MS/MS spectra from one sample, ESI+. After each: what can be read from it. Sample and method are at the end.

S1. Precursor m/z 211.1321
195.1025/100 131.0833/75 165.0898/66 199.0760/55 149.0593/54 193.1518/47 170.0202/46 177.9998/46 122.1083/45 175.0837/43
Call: Tentative composition C12H19O3+. Much of the strong signal is not assigned to this ion. tR 1.5 min.

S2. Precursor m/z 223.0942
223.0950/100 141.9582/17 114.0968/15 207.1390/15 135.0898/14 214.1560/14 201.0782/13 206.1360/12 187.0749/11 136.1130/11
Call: Tentative composition C10H16NaO4+. A better scan would help confirm this. tR 1.6 min.

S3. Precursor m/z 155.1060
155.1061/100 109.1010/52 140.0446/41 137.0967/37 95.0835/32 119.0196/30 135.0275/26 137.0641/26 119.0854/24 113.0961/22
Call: Tentative composition C9H15O2+. tR 1.6 min.

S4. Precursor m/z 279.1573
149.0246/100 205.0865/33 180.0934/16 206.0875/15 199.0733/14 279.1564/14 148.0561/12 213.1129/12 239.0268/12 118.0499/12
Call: The ion is C16H23O4+. A better scan would help confirm this. tR 1.6 min.

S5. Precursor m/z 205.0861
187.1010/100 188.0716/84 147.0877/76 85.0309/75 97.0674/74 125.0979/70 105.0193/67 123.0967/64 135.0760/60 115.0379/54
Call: Tentative composition C12H13O3+. This spectrum alone may not be enough to confirm it. Much of the strong signal is not assigned to this ion. tR 1.6 min.

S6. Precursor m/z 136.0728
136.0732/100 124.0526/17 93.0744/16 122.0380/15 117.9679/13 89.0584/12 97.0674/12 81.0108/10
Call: Tentative composition C6H11NNaO+. A better scan would help confirm this. tR 1.6 min.

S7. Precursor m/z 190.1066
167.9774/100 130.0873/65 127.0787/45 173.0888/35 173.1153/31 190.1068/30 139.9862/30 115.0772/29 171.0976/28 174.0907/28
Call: The ion is C8H16NO4+. A better scan would help confirm this. Much of the strong signal is not assigned to this ion. tR 1.7 min.

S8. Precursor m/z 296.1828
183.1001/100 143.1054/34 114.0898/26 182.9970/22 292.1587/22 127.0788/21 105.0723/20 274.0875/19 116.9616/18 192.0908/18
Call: No annotation. tR 1.8 min.

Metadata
Listed for the study as a whole: Homo sapiens, environmental samples
Instrument: maXis
Preparation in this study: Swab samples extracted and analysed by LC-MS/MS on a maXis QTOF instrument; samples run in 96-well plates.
Material: house wall surface
Project: Amazon skin and environmental samples
MassIVE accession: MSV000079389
